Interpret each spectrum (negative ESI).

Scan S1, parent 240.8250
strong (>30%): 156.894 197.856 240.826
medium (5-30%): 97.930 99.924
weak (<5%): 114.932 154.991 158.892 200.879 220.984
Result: Likely inorganic or metal-containing ion. Confidence 0.80. It comes off at 172 s. CE 40.

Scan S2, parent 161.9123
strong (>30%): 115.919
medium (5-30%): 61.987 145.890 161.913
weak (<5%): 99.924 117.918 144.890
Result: Likely inorganic or metal-containing ion. Confidence 0.80. The spectrum may be mixed. It comes off at 169 s. CE 40.

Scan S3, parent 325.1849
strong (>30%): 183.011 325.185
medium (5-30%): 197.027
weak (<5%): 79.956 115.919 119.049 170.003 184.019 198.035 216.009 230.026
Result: Assigned ions: 197.027 C9H9O3S-, 183.011 C8H7O3S-. [M-H]- of C18H30O3S; a weak lead is 4-dodecan-6-ylbenzenesulfonic acid, CCCCCCC(CCCCC)c1ccc(S(=O)(=O)O)cc1 or something close to it. Confidence 0.52. It comes off at 190 s. CE 40.
Chance of each structure for C18H30O3S [M-H]-: 4-dodecan-3-ylbenzenesulfonic acid, CCCCCCCCCC(CC)c1ccc(S(=O)(=O)O)cc1: 0.30; 4-dodecan-2-ylbenzenesulfonic acid, CCCCCCCCCCC(C)c1ccc(S(=O)(=O)O)cc1: 0.09; 4-dodecan-6-ylbenzenesulfonic acid, CCCCCCC(CCCCC)c1ccc(S(=O)(=O)O)cc1: 0.03; 4-(4,6,8-trimethylnonan-3-yl)benzenesulfonic acid, CCC(c1ccc(S(=O)(=O)O)cc1)C(C)CC(C)CC(C)C: 0.03; other: 0.55

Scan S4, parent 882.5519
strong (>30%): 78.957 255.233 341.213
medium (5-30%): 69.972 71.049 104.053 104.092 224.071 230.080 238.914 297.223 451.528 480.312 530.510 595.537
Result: Peaks explained: 480.312 C30H42NO4-, 255.233 C16H31O2-, 230.080 C6H17NO6P-, 224.071 C14H10NO2-. Likely the lipid PC 38:6;O2 (C46H80NO10P, [M+HCOO]-). Confidence 0.80. It comes off at 199 s. CE 40.

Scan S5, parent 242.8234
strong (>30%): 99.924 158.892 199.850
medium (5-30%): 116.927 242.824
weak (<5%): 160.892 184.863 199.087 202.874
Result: Likely inorganic or metal-containing ion. Confidence 0.80. The spectrum may be mixed. It comes off at 174 s. CE 40.

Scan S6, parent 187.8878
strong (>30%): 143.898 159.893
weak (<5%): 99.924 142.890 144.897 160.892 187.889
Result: Likely inorganic or metal-containing ion. Confidence 0.80. It comes off at 200 s. CE 40.

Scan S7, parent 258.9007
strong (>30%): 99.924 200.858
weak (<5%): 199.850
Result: Likely inorganic or metal-containing ion. Confidence 0.80. It comes off at 170 s. CE 40.

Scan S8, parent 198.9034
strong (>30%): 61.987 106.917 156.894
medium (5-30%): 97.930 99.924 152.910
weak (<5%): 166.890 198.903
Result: Likely inorganic or metal-containing ion. Confidence 0.80. It comes off at 193 s. CE 40.

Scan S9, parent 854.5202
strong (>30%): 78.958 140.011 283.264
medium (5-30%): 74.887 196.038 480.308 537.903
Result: Main product ions: 480.308 C23H47NO7P-, 283.264 C18H35O2-, 140.011 C2H7NO4P-. A weak lead: PE 40:6;O4, C45H78NO12P, [M-H]-. Confidence 0.60. It comes off at 186 s. CE 40.

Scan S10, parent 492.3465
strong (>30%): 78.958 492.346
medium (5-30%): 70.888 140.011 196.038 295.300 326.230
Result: Ion formula probably C25H51NO6P-. This spectrum alone may not be enough to confirm it. It comes off at 183 s. CE 40.

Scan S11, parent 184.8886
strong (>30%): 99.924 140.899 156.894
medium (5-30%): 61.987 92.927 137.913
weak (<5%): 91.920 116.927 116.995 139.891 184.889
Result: Likely inorganic or metal-containing ion. Confidence 0.80. It comes off at 170 s. CE 40.

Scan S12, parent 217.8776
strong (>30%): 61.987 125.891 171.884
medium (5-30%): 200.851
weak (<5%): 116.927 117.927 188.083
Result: Likely inorganic or metal-containing ion. Confidence 0.80. It comes off at 194 s. CE 40.

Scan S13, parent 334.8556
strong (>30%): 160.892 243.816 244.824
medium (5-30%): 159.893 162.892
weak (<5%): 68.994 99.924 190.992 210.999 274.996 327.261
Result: Likely inorganic or metal-containing ion. Confidence 0.80. It comes off at 190 s. CE 40.

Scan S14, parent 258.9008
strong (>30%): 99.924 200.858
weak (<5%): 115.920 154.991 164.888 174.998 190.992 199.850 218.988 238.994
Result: Likely inorganic or metal-containing ion. Confidence 0.80. It comes off at 200 s. CE 40.

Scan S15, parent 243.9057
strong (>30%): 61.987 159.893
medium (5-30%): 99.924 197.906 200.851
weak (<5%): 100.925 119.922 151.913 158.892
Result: Likely inorganic or metal-containing ion. Confidence 0.80. The spectrum may be mixed. It comes off at 177 s. CE 40.

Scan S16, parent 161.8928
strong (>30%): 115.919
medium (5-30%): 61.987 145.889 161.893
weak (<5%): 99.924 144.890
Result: Likely inorganic or metal-containing ion. Confidence 0.80. The spectrum may be mixed. It comes off at 170 s. CE 40.

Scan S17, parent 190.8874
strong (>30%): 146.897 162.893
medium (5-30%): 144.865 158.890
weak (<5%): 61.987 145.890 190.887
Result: Likely inorganic or metal-containing ion. Confidence 0.80. It comes off at 191 s. CE 40.

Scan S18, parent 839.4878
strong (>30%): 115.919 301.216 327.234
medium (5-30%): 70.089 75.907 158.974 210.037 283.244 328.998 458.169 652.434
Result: Ion formula C48H72O10P-; adduct and structure open. It comes off at 188 s. CE 40.

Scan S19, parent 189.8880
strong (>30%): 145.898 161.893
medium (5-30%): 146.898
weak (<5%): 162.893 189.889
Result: Likely inorganic or metal-containing ion. Confidence 0.80. It comes off at 196 s. CE 40.

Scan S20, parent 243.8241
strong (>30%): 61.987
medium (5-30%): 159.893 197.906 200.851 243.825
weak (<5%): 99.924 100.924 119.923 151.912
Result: Likely inorganic or metal-containing ion. Confidence 0.80. The spectrum may be mixed. It comes off at 195 s. CE 40.

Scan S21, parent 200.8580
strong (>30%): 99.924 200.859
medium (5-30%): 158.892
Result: Likely inorganic or metal-containing ion. Confidence 0.80. It comes off at 173 s. CE 40.

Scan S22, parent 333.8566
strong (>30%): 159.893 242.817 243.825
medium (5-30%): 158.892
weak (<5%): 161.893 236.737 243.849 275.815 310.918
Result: Likely inorganic or metal-containing ion. Confidence 0.80. It comes off at 191 s. CE 40.

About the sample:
Source: Mus musculus
MS platform: Thermo Q Exactive Plus Orbitrap
Genotype: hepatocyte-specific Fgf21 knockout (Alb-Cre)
Method: negative ion mode, reversed phase C18
Material: heart
Treatment: transverse aortic constriction
Time: 8 weeks post-surgery
This injection: sample source: Heart
Study: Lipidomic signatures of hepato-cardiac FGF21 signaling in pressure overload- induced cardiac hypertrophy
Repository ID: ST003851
